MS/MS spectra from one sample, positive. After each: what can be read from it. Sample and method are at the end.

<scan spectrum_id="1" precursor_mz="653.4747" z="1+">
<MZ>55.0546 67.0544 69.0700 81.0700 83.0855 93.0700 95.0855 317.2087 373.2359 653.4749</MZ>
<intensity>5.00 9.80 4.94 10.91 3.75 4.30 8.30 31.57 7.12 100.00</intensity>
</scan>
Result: Peaks explained: 317.2087 C18H30NaO3+, 81.0700 C6H9+, 67.0544 C5H7+. Best ion formula, uncertain: C39H66NaO6+. It comes off at 225 s.

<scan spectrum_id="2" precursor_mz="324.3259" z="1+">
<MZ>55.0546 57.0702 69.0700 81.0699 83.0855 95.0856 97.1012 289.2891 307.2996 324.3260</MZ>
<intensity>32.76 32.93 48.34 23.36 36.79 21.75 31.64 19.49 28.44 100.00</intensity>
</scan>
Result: Precursor loses NH3 to 307.2996, H2O + NH3 to 289.2891. Assigned ions: 83.0855 C6H11+, 69.0700 C5H9+. Probably FA 21:1 amide, C21H41NO, as [M+H]+. It comes off at 206 s.

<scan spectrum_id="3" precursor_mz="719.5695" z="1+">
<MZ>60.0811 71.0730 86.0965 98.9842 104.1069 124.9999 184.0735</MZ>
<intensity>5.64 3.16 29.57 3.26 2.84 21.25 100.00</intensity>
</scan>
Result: Assigned ions: 184.0735 C5H15NO4P+, 124.9999 C2H6O4P+, 86.0965 C5H12N+. C39H80N2O7P+; most likely C39H79N2O7P as [M+H]+. No structure assigned. It comes off at 219 s.

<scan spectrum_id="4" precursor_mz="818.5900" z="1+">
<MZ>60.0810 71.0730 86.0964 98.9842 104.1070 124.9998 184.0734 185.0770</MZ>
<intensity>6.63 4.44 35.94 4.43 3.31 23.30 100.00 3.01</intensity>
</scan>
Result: Tentatively the lipid PC 36:2;O2 (C44H84NO10P, [M+H]+). It comes off at 213 s.

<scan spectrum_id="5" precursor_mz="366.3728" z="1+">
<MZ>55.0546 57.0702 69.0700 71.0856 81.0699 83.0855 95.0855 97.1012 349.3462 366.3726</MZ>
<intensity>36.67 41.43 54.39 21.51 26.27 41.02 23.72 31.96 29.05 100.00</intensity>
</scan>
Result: Precursor loses NH3 to 349.3462. Assigned ions: 83.0855 C6H11+, 69.0700 C5H9+, 57.0702 C4H9+. C24H48NO+; most likely C24H47NO as [M+H]+. No structure assigned. Class: Fatty Acyls. It comes off at 220 s.

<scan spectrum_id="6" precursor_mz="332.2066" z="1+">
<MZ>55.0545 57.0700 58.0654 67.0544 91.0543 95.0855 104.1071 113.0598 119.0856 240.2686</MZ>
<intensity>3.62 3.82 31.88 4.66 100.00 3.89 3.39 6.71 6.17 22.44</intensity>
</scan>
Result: Formula candidates: C16H30NO6+, score 0.79. If C16H30NO6+: peaks explained: 91.0543 C7H7+, 58.0654 C3H8N+. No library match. It comes off at 217 s.

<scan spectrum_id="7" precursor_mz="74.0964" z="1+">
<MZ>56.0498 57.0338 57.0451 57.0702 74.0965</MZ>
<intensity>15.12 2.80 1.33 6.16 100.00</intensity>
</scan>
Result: Precursor loses NH3 to 57.0702. Best ion formula, uncertain: C4H12N+. It comes off at 211 s.

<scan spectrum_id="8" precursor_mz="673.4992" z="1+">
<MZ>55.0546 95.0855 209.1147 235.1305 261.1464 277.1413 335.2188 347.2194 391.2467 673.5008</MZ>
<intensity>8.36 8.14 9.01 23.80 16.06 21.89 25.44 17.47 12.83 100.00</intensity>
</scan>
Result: Best ion formula, uncertain: C39H70NaO7+. It comes off at 219 s.

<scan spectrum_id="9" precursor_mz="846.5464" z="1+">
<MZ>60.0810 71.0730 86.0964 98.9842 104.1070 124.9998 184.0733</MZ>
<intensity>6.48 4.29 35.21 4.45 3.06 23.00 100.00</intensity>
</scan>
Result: Peaks explained: 184.0733 C5H15NO4P+, 124.9998 C2H6O4P+, 86.0964 C5H12N+. Tentatively the lipid PC 36:4;O4 (C44H80NO12P, [M+H]+). It comes off at 202 s.

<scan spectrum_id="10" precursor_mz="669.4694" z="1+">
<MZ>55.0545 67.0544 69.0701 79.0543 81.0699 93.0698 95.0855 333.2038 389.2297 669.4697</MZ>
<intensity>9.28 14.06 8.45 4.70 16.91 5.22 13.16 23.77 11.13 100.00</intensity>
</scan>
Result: Fragment formulas: 333.2038 C18H30NaO4+, 81.0699 C6H9+, 67.0544 C5H7+. Best ion formula, uncertain: C39H66NaO7+. It comes off at 216 s.

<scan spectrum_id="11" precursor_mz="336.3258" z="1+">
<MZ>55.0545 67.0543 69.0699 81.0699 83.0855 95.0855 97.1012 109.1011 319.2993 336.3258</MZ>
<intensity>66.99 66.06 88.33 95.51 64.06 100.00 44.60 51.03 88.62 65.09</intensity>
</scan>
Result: Precursor loses NH3 to 319.2993. Fragments: 95.0855 C7H11+, 81.0699 C6H9+. Tentatively the lipid FA 22:2 amide (C22H41NO, [M+H]+). It comes off at 203 s.

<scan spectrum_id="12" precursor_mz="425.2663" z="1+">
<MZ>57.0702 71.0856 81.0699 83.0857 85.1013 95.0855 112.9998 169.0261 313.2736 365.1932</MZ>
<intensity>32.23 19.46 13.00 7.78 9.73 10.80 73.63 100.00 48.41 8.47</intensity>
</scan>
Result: Peaks explained: 169.0261 C4H10O5P+, 112.9998 CH6O4P+. Tentatively CCCCCCCCCCCCCCCC(=O)OCC(O)COP(=O)(O)OC or a related isomer (C20H41O7P, [M+H]+). Class: Glycerophospholipids. It comes off at 207 s.
Chance of each structure for C20H41O7P [M+H]+: CCCCCCCCCCCCCCCC(=O)OCC(O)COP(=O)(O)OC, p=68%; CCCCCCCCCCCCCCCC(=O)OC(CO)COP(=O)(O)OC (in silico), p=3%; none of these, p=29%

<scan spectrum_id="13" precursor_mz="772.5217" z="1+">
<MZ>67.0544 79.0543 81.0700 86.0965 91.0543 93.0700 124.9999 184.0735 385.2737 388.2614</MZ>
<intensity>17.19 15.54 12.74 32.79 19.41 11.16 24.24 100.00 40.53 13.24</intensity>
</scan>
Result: Small ions: 91.0543 C7H7+, 86.0965 C5H12N+, 67.0544 C5H7+. Possible markers: 91.0543 (benzyl or tropylium). No formula scored well. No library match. It comes off at 228 s.

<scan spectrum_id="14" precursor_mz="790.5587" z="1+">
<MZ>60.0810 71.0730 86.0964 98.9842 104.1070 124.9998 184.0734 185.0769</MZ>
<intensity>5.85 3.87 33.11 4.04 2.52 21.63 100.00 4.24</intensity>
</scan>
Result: Peaks explained: 184.0734 C5H15NO4P+, 124.9998 C2H6O4P+, 86.0964 C5H12N+. Tentatively the lipid PC 34:2;O2 (C42H80NO10P, [M+H]+). It comes off at 212 s.

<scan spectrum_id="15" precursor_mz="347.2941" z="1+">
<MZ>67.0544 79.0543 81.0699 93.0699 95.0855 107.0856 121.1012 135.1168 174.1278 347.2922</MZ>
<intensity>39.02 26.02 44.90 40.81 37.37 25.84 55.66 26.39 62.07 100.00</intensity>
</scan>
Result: Small ions: 121.1012 C9H13+, 93.0699 C7H9+, 81.0699 C6H9+. No formula scored well. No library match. It comes off at 214 s.

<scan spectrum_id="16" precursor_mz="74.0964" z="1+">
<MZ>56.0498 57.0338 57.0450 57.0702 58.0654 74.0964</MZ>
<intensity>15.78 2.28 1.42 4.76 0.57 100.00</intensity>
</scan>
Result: Precursor loses NH3 to 57.0702. Best ion formula, uncertain: C4H12N+. It comes off at 224 s.

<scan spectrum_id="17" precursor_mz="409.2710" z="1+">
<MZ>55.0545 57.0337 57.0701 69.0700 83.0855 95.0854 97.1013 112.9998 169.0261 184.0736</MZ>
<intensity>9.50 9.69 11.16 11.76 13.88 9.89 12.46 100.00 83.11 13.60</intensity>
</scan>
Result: Peaks explained: 169.0261 C4H10O5P+, 112.9998 CH6O4P+, 97.1013 C7H13+, 83.0855 C6H11+, 69.0700 C5H9+, 57.0701 C4H9+. C20H42O6P+; most likely C20H41O6P as [M+H]+. No structure assigned. It comes off at 228 s.
Chance of each structure for C20H41O6P [M+H]+: CCCCCCCCCCCCCCCC1OCC(COP(=O)(O)OC)O1 (in silico), p=19%; none of these, p=81%

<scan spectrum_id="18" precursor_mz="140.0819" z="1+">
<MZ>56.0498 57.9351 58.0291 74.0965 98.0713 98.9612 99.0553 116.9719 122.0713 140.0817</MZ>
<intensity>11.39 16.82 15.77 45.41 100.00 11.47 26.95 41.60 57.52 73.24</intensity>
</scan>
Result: Precursor loses H2O to 122.0713, C2H2O to 98.0713. C6H10N3O+; most likely C6H9N3O as [M+H]+. No structure assigned. It comes off at 221 s.

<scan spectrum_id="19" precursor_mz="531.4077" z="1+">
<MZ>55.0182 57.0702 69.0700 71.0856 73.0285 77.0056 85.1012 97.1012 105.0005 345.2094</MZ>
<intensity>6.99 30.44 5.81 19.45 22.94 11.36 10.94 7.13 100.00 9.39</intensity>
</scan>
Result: Peaks explained: 105.0005 C3H5O2S+, 57.0702 C4H9+. Likely CCCCCCCCCCCCOC(=O)CCSCCC(=O)OCCCCCCC(O)CCCCC or a close isomer (C30H58O5S, [M+H]+). It comes off at 225 s.
Chance of each structure for C30H58O5S [M+H]+: Didodecyl 3,3'-sulphinylbispropionate, CCCCCCCCCCCCOC(=O)CC[S+]([O-])CCC(=O)OCCCCCCCCCCCC, p=30%; CCCCCCCCCCCCOC(=O)CCSCCC(=O)OCCCCCCC(O)CCCCC, p=5%; CCCCCCCCCCCCOC(=O)CCSCC(O)C(=O)OCCCCCCCCCCCC, p=4%; CC(C)CCCCCCCCCOC(=O)CC[S+]([O-])CCC(=O)OCCCCCCCCCC(C)C (in silico), p=3%; CCCCCCCCCCCCOC(=O)CCSCCC(=O)OCCCCCCCCCCCCO (in silico), p=3%; none of these, p=55%

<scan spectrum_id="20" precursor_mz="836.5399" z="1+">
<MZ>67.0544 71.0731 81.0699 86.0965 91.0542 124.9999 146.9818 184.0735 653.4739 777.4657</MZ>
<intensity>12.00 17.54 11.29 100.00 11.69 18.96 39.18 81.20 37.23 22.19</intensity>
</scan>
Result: Precursor loses C3H9N to 777.4657. Fragment formulas: 146.9818 C2H5NaO4P+, 86.0965 C5H12N+. Probably PC 36:4;O2, C44H80NO10P, as [M+Na]+. It comes off at 206 s.

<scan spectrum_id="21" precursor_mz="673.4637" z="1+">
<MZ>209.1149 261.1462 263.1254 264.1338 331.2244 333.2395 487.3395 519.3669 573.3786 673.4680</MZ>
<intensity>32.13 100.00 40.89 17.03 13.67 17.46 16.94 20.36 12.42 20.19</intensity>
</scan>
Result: Formula candidates: C38H66NaO8+, score 0.29. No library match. It comes off at 213 s.

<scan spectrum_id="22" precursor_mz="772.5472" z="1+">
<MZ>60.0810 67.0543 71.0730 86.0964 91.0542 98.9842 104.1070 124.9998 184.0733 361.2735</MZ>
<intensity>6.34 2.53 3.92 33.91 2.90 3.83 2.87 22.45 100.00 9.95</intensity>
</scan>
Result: Peaks explained: 184.0733 C5H15NO4P+, 86.0964 C5H12N+. Probably PC 34:3;O, C42H78NO9P, as [M+H]+. It comes off at 217 s.

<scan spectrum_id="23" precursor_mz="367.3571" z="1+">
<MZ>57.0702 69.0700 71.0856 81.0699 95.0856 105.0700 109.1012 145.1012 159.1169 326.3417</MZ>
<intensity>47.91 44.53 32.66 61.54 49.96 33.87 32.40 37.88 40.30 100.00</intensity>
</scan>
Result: Assigned ions: 95.0856 C7H11+, 81.0699 C6H9+, 69.0700 C5H9+, 57.0702 C4H9+. C24H47O2+; most likely C24H46O2 as [M+H]+. No structure assigned. It comes off at 214 s.

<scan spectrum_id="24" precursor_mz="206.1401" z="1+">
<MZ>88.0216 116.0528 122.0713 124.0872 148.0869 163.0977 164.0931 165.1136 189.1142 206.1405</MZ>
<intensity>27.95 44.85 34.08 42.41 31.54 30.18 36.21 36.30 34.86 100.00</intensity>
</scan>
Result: Precursor loses NH3 to 189.1142, C3H6 to 164.0931. Assigned ions: 165.1136 C8H13N4+, 124.0872 C6H10N3+. Best ion formula, uncertain: C10H16N5+. It comes off at 228 s.

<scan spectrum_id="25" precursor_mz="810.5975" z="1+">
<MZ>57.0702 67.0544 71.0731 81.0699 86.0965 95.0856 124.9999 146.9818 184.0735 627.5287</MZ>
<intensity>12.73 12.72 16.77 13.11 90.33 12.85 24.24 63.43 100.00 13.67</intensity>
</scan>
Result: C46H85NO8P+; most likely C46H84NO8P as [M+H]+. No structure assigned. A better scan would help confirm this. It comes off at 208 s.

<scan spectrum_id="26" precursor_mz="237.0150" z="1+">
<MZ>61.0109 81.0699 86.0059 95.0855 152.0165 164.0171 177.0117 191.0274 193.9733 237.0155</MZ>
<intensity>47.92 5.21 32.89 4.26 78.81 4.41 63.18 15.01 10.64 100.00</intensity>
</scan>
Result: Assigned ions: 177.0117 C8H5N2OS+, 152.0165 C7H6NOS+, 86.0059 C3H4NS+, 61.0109 C2H5S+. [M+H]+ of C10H8N2OS2; best candidate, uncertain: 2-(4,5-dihydro-1,3-thiazol-2-yl)-1,3-benzothiazol-6-ol, Oc1ccc2nc(C3=NCCS3)sc2c1. Class: Benzothiazoles. It comes off at 223 s.
Chance of each structure for C10H8N2OS2 [M+H]+: 2-(4,5-dihydro-1,3-thiazol-2-yl)-1,3-benzothiazol-6-ol, Oc1ccc2nc(C3=NCCS3)sc2c1, p=51%; 2-(4,5-dihydro-1,3-thiazol-2-yl)-1,2-benzothiazol-3-one, O=c1c2ccccc2sn1C1=NCCS1, p=4%; 2-(4,5-dihydro-1,3-thiazol-2-yl)-1,3-benzothiazol-4-ol, Oc1cccc2sc(C3=NCCS3)nc12, p=4%; none of these, p=41%

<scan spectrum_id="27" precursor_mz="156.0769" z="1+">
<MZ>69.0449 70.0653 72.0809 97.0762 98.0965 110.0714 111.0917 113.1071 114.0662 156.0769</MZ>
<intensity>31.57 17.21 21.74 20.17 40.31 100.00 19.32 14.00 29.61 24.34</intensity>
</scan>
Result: Precursor loses C2H2O to 114.0662, CH2O2 to 110.0714. Peaks explained: 114.0662 C4H8N3O+, 110.0714 C5H8N3+, 72.0809 C4H10N+, 69.0449 C3H5N2+. [M+H]+ of C6H9N3O2, probably histidine, NC(Cc1c[nH]cn1)C(=O)O. It comes off at 224 s.
Chance of each structure for C6H9N3O2 [M+H]+: histidine, NC(Cc1c[nH]cn1)C(=O)O, p=71%; none of these, p=29%

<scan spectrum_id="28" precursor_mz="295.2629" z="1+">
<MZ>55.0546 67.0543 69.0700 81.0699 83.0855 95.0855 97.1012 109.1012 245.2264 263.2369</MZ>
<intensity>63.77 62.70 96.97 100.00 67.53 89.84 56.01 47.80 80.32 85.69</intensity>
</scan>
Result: Precursor loses CH4O to 263.2369. Tentatively the lipid FA 18:1;O methyl ester (C19H36O3, [M+H-H2O]+). It comes off at 207 s.

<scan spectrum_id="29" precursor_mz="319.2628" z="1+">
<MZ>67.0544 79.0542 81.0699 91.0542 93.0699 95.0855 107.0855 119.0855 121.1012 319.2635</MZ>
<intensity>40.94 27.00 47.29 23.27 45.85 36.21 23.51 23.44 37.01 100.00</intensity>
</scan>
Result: Main product ions: 93.0699 C7H9+, 81.0699 C6H9+, 67.0544 C5H7+. Tentatively the lipid FA 20:3;O methyl ester (C21H36O3, [M+H-H2O]+). It comes off at 205 s.

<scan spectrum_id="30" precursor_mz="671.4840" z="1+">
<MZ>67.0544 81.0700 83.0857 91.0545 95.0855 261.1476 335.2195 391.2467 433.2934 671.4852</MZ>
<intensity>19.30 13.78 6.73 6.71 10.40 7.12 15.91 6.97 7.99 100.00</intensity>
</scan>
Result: Peaks explained: 335.2195 C18H32NaO4+, 261.1476 C16H21O3+, 95.0855 C7H11+, 83.0857 C6H11+, 81.0700 C6H9+, 67.0544 C5H7+. Best ion formula, uncertain: C39H68NaO7+. It comes off at 216 s.

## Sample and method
Organism or sample type: Mus musculus
Mass spectrometer: Q Exactive
Preparation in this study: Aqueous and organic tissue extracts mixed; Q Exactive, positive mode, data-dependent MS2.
Extract: aqueous and organic extracts mixed
Material: oesophagus tissue
Method: Q Exactive, positive mode, ddMS2
Project: Mice GIMap Oesophagus Positive
